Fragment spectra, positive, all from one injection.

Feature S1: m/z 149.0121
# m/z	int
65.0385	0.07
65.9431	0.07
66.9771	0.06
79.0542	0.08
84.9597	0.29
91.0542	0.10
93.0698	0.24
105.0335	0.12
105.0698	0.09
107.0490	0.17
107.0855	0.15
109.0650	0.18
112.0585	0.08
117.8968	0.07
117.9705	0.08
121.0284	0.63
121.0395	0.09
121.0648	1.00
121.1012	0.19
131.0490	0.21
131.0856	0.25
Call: No confident formula. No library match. tR 11.4 min.

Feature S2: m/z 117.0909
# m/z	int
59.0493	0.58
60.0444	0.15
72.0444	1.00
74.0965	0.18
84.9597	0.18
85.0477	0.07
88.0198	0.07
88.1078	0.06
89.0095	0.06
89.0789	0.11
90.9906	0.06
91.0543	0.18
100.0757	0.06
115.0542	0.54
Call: Composition C6H13O2+; not identified further. tR 11.4 min.

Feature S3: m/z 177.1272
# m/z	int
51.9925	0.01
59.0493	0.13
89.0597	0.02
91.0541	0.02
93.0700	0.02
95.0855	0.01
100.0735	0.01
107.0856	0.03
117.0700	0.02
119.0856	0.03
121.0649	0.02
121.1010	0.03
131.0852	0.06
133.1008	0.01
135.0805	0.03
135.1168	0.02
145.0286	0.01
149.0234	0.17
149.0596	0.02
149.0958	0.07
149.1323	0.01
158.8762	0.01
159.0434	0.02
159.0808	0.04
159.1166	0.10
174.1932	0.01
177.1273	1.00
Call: Losses from the precursor: H2O to 159.1166, C2H4 to 149.0958, C3H6 to 135.0805, C2H6O to 131.0852. Composition C12H17O+; not identified further. Confidence 1.00. tR 11.4 min.

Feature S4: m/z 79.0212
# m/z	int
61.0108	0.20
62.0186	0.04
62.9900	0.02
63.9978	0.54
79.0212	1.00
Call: Losses from the precursor: H2O to 61.0108. C2H6OS, seen as [M+H]+; assigned to Dimethyl sulfoxide, C[S+](C)[O-]. Confidence 0.90. tR 11.4 min.
Chance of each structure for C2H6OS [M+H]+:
  0.90 Dimethyl sulfoxide, C[S+](C)[O-]
  0.10 none of these

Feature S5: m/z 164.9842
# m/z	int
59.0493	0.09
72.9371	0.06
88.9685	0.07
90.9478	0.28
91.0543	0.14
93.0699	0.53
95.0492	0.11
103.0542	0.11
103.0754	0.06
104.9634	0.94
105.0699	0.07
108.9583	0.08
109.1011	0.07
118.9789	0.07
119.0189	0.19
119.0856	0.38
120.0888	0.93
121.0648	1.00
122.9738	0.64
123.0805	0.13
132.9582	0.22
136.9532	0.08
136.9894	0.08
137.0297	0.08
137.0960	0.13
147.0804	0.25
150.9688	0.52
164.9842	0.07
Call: Probably not a sample metabolite as such: iron adduct ion, FeC3H9O4+. Confidence 0.97. tR 11.4 min.

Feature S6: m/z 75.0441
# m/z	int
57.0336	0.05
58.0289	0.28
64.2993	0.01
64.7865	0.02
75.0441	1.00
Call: Losses from the precursor: H2O to 57.0336. Likely formula C3H6O2 ([M+H]+, ion C3H7O2+). tR 11.4 min.

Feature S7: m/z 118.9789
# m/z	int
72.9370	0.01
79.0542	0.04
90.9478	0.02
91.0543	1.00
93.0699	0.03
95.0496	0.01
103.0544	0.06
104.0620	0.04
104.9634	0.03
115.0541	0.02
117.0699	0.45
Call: No confident formula. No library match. tR 11.4 min.

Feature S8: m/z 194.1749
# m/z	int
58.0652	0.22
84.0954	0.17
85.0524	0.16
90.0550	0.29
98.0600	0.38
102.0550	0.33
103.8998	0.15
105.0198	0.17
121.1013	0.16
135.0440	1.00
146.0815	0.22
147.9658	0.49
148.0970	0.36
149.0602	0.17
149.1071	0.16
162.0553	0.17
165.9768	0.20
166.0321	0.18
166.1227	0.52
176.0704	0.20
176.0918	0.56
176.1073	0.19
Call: No confident formula. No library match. tR 11.4 min.

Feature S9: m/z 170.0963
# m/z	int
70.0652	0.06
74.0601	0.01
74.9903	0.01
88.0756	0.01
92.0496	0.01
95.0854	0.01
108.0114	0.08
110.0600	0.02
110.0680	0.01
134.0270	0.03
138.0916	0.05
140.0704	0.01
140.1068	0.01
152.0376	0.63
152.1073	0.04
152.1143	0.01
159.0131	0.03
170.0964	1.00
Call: Probably not a sample metabolite as such: calcium adduct ion, CaC6H16N3+. Confidence 0.72. tR 11.5 min.

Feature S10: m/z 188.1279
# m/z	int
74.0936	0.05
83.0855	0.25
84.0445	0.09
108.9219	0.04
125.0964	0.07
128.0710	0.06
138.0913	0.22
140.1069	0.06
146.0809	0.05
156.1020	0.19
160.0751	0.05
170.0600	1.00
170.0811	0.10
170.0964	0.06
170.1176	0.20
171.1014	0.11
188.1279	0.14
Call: Losses from the precursor: NH3 to 171.1014, H2O to 170.1176, CH4O to 156.1020. Likely formula C9H17NO3 ([M+H]+, ion C9H18NO3+). tR 11.5 min.

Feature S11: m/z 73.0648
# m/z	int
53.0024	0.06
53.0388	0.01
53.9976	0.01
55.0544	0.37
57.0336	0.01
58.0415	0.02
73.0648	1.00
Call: Losses from the precursor: H2O to 55.0544. Likely formula C4H8O ([M+H]+, ion C4H9O+). Likely class: Organooxygen compounds. Confidence 0.94. tR 11.5 min.
Chance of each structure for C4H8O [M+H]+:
  0.47 Butanone, CCC(C)=O
  0.11 2-methylpropanal, CC(C)C=O
  0.42 none of these

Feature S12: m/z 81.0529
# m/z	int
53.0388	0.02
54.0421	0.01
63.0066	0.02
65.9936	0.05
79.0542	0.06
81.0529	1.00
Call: Ion formula probably C5H6N+. The selected precursor is its M+1 isotope peak. tR 11.5 min.

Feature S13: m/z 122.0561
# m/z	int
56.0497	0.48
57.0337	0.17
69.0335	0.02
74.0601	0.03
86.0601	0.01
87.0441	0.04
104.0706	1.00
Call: Small ions: 57.0337 C3H5O+, 56.0497 C3H6N+. No confident formula. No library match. tR 11.5 min.

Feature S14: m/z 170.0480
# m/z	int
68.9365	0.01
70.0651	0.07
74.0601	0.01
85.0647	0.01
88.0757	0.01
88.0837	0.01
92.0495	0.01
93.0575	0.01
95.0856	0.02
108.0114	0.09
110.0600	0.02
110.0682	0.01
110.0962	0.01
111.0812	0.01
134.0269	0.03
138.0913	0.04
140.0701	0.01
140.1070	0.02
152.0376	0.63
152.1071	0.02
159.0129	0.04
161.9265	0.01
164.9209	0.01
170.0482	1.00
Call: Losses from the precursor: H2O to 152.0376. [M+H]+ of C4H11NO4S; best candidate, uncertain: 2-(2-hydroxyethylamino)ethanesulfonic acid, O=S(=O)(O)CCNCCO. Likely class: Organic sulfonic acids and derivatives. Confidence 0.57. tR 11.5 min.
Chance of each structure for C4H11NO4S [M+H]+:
  0.57 2-(2-hydroxyethylamino)ethanesulfonic acid, O=S(=O)(O)CCNCCO
  0.43 none of these

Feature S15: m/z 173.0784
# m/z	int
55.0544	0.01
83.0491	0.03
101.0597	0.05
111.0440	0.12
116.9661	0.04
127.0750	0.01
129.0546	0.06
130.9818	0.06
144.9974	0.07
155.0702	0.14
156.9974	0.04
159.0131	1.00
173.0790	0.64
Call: Small ions: 129.0546 C6H9O3+. No confident formula. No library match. tR 11.5 min.

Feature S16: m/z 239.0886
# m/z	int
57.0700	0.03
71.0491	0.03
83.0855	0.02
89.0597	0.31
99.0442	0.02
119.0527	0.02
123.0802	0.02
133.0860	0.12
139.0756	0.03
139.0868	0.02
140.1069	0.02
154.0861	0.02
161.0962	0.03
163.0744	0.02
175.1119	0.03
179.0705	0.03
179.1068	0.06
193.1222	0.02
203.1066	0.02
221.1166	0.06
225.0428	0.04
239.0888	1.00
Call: Likely formula C10H16O5 ([M+Na]+, ion C10H16NaO5+). This scan alone may not settle the call. Confidence 0.87. tR 11.5 min.

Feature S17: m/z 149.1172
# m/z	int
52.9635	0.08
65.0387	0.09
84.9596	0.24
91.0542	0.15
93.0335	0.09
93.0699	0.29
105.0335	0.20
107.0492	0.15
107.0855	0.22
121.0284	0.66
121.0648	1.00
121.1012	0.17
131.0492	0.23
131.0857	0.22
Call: Composition C7H17O3+; not identified further. This ion alone may not settle the call. tR 11.6 min.

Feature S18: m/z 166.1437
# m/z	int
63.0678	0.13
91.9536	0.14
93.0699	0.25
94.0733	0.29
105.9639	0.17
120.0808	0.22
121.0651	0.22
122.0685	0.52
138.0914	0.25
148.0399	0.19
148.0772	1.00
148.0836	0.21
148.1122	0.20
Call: No confident formula. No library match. tR 11.6 min.

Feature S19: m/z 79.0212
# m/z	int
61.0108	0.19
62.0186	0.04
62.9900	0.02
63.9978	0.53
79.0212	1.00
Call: Losses from the precursor: H2O to 61.0108. C2H6OS, seen as [M+H]+; assigned to Dimethyl sulfoxide, C[S+](C)[O-]. Confidence 0.90. tR 11.6 min.
Chance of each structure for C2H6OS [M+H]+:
  0.90 Dimethyl sulfoxide, C[S+](C)[O-]
  0.10 none of these

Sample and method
Mass spectrometer: Q Exactive HF
Study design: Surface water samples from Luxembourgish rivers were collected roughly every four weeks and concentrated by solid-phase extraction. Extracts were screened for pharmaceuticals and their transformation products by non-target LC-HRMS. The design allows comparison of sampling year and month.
Method: LC-HRMS Q Exactive HF, positive mode
Setting: river, Luxembourg monitoring
Extract: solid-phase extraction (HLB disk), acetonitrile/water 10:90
Material: river surface water
Data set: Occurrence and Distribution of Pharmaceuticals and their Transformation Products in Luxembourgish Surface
